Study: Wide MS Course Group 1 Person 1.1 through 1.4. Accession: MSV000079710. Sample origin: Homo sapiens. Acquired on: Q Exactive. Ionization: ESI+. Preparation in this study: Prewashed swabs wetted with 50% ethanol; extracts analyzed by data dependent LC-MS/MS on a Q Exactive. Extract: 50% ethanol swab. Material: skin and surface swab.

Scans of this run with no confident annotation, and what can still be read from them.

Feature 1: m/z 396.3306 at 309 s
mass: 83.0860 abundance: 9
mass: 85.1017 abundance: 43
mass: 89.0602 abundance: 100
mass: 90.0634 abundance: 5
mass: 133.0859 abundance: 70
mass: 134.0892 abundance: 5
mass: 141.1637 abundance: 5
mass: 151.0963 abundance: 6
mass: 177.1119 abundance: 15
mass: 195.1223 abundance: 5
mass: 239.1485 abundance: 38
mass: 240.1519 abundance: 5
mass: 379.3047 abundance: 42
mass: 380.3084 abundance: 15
Losses from the precursor: NH3 to 379.3047. [M+NH4]+ of C20H42O6; a weak lead is 2-[2-[2-[2-(2-decoxyethoxy)ethoxy]ethoxy]ethoxy]ethanol, CCCCCCCCCCOCCOCCOCCOCCOCCO or something close to it. Likely class: Organooxygen compounds. Estimated probability 0.50.
Ranked candidates for C20H42O6 [M+NH4]+: 2-[2-[2-[2-(2-decoxyethoxy)ethoxy]ethoxy]ethoxy]ethanol, CCCCCCCCCCOCCOCCOCCOCCOCCO 50%; CCCCC(C)CCCCOCCOCCOCCOCCOCCO 6%; CCCCCCC(C)CCOCCOCCOCCOCCOCCO 5%; CC(C)CCCCCCCOCCOCCOCCOCCOCCO 4%; CCCCCC(C)CCCOCCOCCOCCOCCOCCO 4%; not listed 31%

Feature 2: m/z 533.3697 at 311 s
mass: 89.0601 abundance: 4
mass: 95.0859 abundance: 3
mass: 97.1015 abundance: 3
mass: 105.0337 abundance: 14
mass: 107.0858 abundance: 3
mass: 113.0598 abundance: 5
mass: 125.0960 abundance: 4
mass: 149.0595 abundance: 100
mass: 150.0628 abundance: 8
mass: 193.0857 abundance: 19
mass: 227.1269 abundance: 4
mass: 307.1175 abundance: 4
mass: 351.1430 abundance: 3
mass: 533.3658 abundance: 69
Ranked ion formulas (unconfirmed): C29H49N4O5+ (96% of fragment height). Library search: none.

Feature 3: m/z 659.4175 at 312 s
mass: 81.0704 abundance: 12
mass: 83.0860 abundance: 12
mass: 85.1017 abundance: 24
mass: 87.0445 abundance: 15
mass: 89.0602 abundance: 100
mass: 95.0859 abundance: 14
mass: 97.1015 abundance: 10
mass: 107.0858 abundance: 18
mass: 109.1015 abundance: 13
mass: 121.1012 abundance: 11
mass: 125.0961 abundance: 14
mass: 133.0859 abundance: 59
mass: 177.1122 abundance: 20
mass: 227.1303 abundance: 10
Fragments with one fitting formula: 133.0859 C6H13O3+, 107.0858 C8H11+, 89.0602 C4H9O2+, 87.0445 C4H7O2+, 85.1017 C6H13+. Often a marker: 133.0859 (polyethylene glycol unit), 89.0602 (polyethylene glycol unit); isomers are possible. Formula: undetermined. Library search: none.
